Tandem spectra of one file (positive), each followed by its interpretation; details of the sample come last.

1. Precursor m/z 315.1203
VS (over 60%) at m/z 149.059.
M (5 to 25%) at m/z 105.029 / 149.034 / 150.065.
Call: C18H19O5+; most likely C18H18O5 as [M+H]+. No structure assigned. A better scan would help confirm this. Retention time: 7.0 min.
Assigned peaks: 149.059: C9H9O2+
Possible structures for C18H18O5 [M+H]+ (probability): Diethylene glycol dibenzoate, O=C(OCCOCCOC(=O)c1ccccc1)c1ccccc1, p=0.27; other, p=0.73

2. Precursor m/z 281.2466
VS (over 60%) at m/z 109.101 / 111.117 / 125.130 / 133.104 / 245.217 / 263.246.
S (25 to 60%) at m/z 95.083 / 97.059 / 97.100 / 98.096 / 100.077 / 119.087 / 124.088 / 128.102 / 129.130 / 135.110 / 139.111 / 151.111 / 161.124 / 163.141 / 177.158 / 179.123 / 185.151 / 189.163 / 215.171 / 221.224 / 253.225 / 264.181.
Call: Ion formula probably C18H33O2+. Some main peaks are unassigned, so the spectrum may be mixed. Retention time: 7.5 min.

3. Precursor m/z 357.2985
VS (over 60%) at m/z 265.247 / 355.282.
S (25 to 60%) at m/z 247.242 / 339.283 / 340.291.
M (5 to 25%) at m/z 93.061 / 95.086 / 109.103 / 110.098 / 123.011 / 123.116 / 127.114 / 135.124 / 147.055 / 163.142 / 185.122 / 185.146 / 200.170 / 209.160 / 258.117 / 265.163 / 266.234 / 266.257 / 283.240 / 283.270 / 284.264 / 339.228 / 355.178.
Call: Ion formula C21H41O4+; adduct and structure open. Retention time: 7.2 min.

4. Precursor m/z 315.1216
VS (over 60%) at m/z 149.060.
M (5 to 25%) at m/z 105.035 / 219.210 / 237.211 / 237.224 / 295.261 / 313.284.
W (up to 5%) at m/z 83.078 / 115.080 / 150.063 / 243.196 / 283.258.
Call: Tentatively Diethylene glycol dibenzoate, O=C(OCCOCCOC(=O)c1ccccc1)c1ccccc1 (C18H18O5, [M+H]+). Retention time: 7.4 min.
Assigned peaks: 105.035: C7H5O+; 149.060: C9H9O2+
Possible structures for C18H18O5 [M+H]+ (probability): Diethylene glycol dibenzoate, O=C(OCCOCCOC(=O)c1ccccc1)c1ccccc1, p=0.54; other, p=0.46

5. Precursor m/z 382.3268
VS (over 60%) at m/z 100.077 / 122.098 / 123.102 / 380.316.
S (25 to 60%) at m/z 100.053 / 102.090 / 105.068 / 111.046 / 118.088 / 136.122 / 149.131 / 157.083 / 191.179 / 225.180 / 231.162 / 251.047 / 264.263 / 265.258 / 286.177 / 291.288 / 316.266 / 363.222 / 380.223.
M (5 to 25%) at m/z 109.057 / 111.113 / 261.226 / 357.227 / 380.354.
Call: Ion formula probably C23H44NO3+. A better scan would help confirm this. Retention time: 7.5 min.

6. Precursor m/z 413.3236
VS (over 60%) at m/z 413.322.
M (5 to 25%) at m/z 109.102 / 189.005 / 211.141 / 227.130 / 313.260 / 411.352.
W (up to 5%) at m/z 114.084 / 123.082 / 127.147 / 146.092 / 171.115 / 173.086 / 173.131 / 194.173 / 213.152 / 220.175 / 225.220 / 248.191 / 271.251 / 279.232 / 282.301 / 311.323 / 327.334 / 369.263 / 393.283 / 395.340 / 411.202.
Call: Ion formula probably C22H46NaO5+. This ion alone may not settle the call. Retention time: 7.4 min.

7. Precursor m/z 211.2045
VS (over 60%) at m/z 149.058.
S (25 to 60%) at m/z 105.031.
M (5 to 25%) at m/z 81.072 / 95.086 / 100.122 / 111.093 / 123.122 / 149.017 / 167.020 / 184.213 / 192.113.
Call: Ion formula C14H27O+; adduct and structure open. A better scan would help confirm this. Some main peaks are unassigned, so the spectrum may be mixed. Retention time: 7.0 min.

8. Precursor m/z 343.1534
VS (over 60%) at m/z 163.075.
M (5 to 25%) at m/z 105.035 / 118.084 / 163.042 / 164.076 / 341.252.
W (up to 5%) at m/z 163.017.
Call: Tentatively Di(propylene glycol) dibenzoate, CC(COCC(C)OC(=O)c1ccccc1)OC(=O)c1ccccc1 (C20H22O5, [M+H]+). A better scan would help confirm this. Retention time: 7.0 min.
Assigned peaks: 105.035: C7H5O+; 163.075: C10H11O2+
Possible structures for C20H22O5 [M+H]+ (probability): Di(propylene glycol) dibenzoate, CC(COCC(C)OC(=O)c1ccccc1)OC(=O)c1ccccc1, p=0.57; 2-(2-benzoyloxypropoxy)propyl benzoate, CC(COC(=O)c1ccccc1)OCC(C)OC(=O)c1ccccc1, p=0.10; 3-(3-benzoyloxypropoxy)propyl benzoate, O=C(OCCCOCCCOC(=O)c1ccccc1)c1ccccc1, p=0.09; 2-(1-benzoyloxypropan-2-yloxy)propyl benzoate, CC(COC(=O)c1ccccc1)OC(C)COC(=O)c1ccccc1, p=0.08; other, p=0.16

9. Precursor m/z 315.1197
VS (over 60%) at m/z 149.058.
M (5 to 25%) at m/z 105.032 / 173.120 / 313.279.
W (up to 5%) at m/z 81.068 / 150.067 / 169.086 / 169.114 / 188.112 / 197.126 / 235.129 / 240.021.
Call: Tentatively Diethylene glycol dibenzoate, O=C(OCCOCCOC(=O)c1ccccc1)c1ccccc1 (C18H18O5, [M+H]+). A better scan would help confirm this. Retention time: 7.0 min.
Assigned peaks: 105.032: C7H5O+; 149.058: C9H9O2+; 169.086: C9H13O3+
Possible structures for C18H18O5 [M+H]+ (probability): Diethylene glycol dibenzoate, O=C(OCCOCCOC(=O)c1ccccc1)c1ccccc1, p=0.62; other, p=0.38

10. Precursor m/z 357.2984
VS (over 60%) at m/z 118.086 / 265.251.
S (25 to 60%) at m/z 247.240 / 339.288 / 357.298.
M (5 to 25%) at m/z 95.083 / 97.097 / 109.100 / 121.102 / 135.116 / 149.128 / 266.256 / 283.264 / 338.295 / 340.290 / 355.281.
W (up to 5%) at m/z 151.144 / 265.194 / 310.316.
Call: C21H41O4+; most likely C21H40O4 as [M+H]+. No structure assigned. Likely class: Glycerolipids. Retention time: 7.3 min.
Assigned peaks: 109.100: C8H13+; 121.102: C9H13+; 135.116: C10H15+; 247.240: C18H31+; 265.251: C18H33O+ (loss of C3H8O3); 283.264: C18H35O2+ (loss of C3H6O2); 339.288: C21H39O3+ (loss of H2O); 357.298: C21H41O4+ precursor

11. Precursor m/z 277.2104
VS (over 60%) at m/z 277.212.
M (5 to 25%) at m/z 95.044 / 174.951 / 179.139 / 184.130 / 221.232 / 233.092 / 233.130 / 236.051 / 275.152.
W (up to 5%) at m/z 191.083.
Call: Ion formula probably C16H30NaO2+. This ion alone may not settle the call. Retention time: 7.4 min.

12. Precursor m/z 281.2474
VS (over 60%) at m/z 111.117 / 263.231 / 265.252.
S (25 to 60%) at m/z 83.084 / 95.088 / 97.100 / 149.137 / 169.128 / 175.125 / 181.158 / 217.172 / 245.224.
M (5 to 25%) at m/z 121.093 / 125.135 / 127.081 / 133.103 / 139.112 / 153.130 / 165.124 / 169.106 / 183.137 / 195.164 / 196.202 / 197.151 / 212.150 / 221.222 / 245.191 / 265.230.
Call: Ion formula probably C18H33O2+. Some main peaks are unassigned, so the spectrum may be mixed. Retention time: 7.4 min.

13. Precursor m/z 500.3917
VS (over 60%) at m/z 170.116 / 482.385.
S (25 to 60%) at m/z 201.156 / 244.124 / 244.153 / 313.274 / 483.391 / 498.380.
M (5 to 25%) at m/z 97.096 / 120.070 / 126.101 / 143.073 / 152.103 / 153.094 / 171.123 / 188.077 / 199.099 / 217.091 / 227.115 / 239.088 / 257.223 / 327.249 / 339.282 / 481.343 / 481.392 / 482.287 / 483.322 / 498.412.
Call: Ion formula probably C28H54NO6+. Some main peaks are unassigned, so the spectrum may be mixed. Retention time: 7.5 min.

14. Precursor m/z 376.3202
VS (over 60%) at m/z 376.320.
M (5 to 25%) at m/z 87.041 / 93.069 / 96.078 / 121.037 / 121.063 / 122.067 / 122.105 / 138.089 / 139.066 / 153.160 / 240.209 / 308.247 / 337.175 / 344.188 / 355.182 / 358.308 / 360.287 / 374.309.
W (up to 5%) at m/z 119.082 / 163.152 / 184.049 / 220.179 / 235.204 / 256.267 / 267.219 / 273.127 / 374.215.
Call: Ion formula probably C24H42NO2+. Retention time: 7.4 min.

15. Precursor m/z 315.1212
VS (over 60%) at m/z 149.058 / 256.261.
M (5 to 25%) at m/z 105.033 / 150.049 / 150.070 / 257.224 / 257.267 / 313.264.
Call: [M+H]+ of C18H18O5, probably Diethylene glycol dibenzoate, O=C(OCCOCCOC(=O)c1ccccc1)c1ccccc1. A better scan would help confirm this. Retention time: 7.1 min.
Assigned peaks: 105.033: C7H5O+ benzoyl; 149.058: C9H9O2+ (piece *CCOC(=O)c1ccccc1)
Possible structures for C18H18O5 [M+H]+ (probability): Diethylene glycol dibenzoate, O=C(OCCOCCOC(=O)c1ccccc1)c1ccccc1, p=0.80; other, p=0.20

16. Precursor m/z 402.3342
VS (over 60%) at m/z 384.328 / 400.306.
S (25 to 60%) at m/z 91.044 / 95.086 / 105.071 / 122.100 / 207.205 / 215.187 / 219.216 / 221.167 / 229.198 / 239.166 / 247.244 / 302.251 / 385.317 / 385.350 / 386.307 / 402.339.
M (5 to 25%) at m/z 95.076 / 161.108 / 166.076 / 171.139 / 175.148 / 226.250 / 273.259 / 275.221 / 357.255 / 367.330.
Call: Ion formula C26H44NO2+; adduct and structure open. A better scan would help confirm this. Retention time: 7.4 min.

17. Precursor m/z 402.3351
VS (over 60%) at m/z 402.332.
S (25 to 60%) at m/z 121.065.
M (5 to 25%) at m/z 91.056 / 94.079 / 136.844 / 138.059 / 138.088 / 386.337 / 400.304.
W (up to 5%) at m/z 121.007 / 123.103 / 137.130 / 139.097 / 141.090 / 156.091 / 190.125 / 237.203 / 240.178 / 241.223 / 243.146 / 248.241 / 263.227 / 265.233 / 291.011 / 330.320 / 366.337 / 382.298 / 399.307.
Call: C26H44NO2+; most likely C26H43NO2 as [M+H]+. No structure assigned. Retention time: 7.5 min.

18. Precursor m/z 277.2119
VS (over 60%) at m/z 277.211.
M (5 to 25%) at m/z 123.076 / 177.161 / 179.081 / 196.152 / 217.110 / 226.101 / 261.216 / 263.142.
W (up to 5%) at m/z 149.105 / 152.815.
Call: Ion formula C16H30NaO2+; adduct and structure open. This ion alone may not settle the call. Retention time: 7.4 min.

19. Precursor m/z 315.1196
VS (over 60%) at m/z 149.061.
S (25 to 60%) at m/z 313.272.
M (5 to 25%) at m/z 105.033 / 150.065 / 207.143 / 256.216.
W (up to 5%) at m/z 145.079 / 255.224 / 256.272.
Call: Tentatively Diethylene glycol dibenzoate, O=C(OCCOCCOC(=O)c1ccccc1)c1ccccc1 (C18H18O5, [M+H]+). A better scan would help confirm this. Retention time: 7.2 min.
Assigned peaks: 105.033: C7H5O+; 149.061: C9H9O2+
Possible structures for C18H18O5 [M+H]+ (probability): Diethylene glycol dibenzoate, O=C(OCCOCCOC(=O)c1ccccc1)c1ccccc1, p=0.62; other, p=0.38

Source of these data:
Species: Homo sapiens
Mass spectrometer: maXis
Clinical group: deceased
Material: skin swab
Treatment: decomposition of donor body outdoors
Method: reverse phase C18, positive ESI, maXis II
Extract: 80% methanol
Dataset: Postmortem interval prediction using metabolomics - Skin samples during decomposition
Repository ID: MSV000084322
